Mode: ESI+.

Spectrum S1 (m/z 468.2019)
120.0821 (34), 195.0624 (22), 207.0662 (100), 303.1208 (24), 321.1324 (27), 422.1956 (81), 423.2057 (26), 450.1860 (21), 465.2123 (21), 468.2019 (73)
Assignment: C26H30NO7+; most likely C26H29NO7 as [M+H]+. No structure assigned. (p = 0.72). Eluted at 295 s.
Candidates for C26H29NO7 [M+H]+, with the chance of each: COc1c(C)c2c(c(O)c1CC=C(C)CCC(=O)NC(Cc1ccccc1)C(=O)O)C(=O)OC2, p=0.38; COc1c(CC=C(C)CCC(=O)NC(Cc2ccccc2)C(=O)O)c(O)c(C)c2c1C(=O)OC2 (in silico), p=0.04; none of these, p=0.58
Peaks: 207.0662: C11H11O4+; 321.1324: C17H21O6+; 422.1956: C25H28NO5+ (CH2O2 lost); 423.2057: C25H29NO5+•; 468.2019: precursor

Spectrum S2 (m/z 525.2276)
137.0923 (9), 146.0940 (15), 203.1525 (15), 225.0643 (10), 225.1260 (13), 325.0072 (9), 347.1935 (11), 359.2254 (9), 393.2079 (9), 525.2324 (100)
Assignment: Best ion formula, uncertain: C24H38NaO11+. A better scan would help confirm this. Eluted at 296 s.

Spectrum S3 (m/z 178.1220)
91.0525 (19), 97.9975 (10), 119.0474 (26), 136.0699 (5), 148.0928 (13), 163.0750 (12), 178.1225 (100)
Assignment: Best ion formula, uncertain: C11H16NO+. Eluted at 298 s.

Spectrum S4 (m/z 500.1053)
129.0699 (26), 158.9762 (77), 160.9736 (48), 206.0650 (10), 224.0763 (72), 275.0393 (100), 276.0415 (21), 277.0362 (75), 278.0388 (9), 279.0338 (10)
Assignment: Small ions: 129.0699 C10H9+. No formula scored well. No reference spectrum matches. Eluted at 305 s.

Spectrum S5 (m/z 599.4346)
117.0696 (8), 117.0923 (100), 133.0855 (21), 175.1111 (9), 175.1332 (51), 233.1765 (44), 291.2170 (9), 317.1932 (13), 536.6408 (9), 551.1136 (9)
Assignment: Best ion formula, uncertain: C30H63O11+. Eluted at 307 s.

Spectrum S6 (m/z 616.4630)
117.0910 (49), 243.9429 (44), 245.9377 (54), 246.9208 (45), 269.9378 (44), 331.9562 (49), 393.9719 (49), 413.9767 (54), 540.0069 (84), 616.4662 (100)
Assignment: Best ion formula, uncertain: C30H66NO11+. A better scan would help confirm this. Much of the strong signal is not assigned to this ion. Eluted at 307 s.

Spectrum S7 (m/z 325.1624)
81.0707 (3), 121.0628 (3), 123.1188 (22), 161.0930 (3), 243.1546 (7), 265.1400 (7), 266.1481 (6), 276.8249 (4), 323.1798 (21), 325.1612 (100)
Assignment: Best ion formula, uncertain: C15H26NaO6+. A better scan would help confirm this. Eluted at 307 s.

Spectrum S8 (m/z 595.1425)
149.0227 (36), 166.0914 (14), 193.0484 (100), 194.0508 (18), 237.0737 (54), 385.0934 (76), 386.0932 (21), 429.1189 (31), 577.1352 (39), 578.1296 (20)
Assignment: The ion is C30H27O13+. A better scan would help confirm this. Eluted at 309 s.

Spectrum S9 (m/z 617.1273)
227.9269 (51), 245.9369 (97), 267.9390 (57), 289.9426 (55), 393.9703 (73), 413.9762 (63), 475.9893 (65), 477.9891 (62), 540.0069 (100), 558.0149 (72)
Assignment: The ion is C30H26NaO13+. This ion alone may not settle the call. Much of the strong signal is not assigned to this ion. Eluted at 310 s.

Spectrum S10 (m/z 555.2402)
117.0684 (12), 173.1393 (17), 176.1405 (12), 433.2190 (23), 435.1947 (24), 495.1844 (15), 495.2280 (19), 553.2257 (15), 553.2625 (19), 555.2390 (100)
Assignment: Best ion formula, uncertain: C25H40NaO12+. A better scan would help confirm this. Eluted at 310 s.

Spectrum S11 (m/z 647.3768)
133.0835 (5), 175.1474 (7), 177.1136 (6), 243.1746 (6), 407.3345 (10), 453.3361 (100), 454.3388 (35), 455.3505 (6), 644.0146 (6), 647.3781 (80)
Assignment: [M+H]+ of C36H54O10; a weak lead is CC1(C(=O)O)CCC2(C)CCC3(C)C(=CC(=O)C4C5(C)CCC(OC6OC(C(=O)O)C(O)C(O)C6O)C(C)(C)C5CCC43C)C2C1 or something close to it. A better scan would help confirm this. (p = 0.54). Eluted at 311 s.
Candidates for C36H54O10 [M+H]+, with the chance of each: CC1(C(=O)O)CCC2(C)CCC3(C)C(=CC(=O)C4C5(C)CCC(OC6OC(C(=O)O)C(O)C(O)C6O)C(C)(C)C5CCC43C)C2C1, p=0.13; none of these, p=0.87
Peaks: 243.1746: C17H23O+; 453.3361: C30H45O3+; 455.3505: C30H47O3+

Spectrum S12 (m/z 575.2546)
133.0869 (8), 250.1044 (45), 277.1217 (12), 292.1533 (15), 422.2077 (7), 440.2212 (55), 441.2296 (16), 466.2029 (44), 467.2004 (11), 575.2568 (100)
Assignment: Likely para-Hydroxyatorvastatin, CC(C)c1c(C(=O)Nc2ccc(O)cc2)c(-c2ccccc2)c(-c2ccc(F)cc2)n1CCC(O)CC(O)CC(=O)O or a close isomer (C33H35FN2O6, [M+H]+). Class: Pyrroles. (p = 0.88). Eluted at 313 s.
Candidates for C33H35FN2O6 [M+H]+, with the chance of each: para-Hydroxyatorvastatin, CC(C)c1c(C(=O)Nc2ccc(O)cc2)c(-c2ccccc2)c(-c2ccc(F)cc2)n1CCC(O)CC(O)CC(=O)O, p=0.38; ortho-Hydroxyatorvastatin, CC(C)c1c(C(=O)Nc2ccccc2O)c(-c2ccccc2)c(-c2ccc(F)cc2)n1CCC(O)CC(O)CC(=O)O, p=0.12; none of these, p=0.50
Peaks: 250.1044: C17H13FN+; 277.1217: C19H17O2+; 292.1533: C16H22NO4+; 422.2077: C26H30O5+•; 440.2212: C29H30NO3+; 441.2296: C26H33O6+

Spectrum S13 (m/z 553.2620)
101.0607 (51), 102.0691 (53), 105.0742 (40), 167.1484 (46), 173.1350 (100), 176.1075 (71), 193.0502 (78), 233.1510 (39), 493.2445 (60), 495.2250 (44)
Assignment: The ion is C26H42NaO11+. A better scan would help confirm this. Eluted at 314 s.

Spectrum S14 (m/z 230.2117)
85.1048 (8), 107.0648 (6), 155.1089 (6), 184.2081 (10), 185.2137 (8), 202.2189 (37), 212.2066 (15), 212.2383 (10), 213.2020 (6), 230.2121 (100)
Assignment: The ion is C13H28NO2+. A better scan would help confirm this. Eluted at 315 s.

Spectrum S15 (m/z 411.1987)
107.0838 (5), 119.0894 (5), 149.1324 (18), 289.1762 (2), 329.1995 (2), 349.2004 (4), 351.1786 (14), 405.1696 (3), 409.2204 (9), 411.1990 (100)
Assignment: Best ion formula, uncertain: C19H32NaO8+. (p = 0.89). Eluted at 320 s.
Peaks: 149.1324: C11H17+; 289.1762: C16H26NaO3+; 349.2004: C18H30NaO5+ (CH2O3 lost); 351.1786: C17H28NaO6+ (C2H4O2 lost); 411.1990: precursor

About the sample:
Organism: Homo sapiens
Acquired on: maXis impact HD
This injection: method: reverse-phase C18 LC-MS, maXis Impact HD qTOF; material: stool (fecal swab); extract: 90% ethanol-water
Project: American Gut Phase 1 - Metabolomics
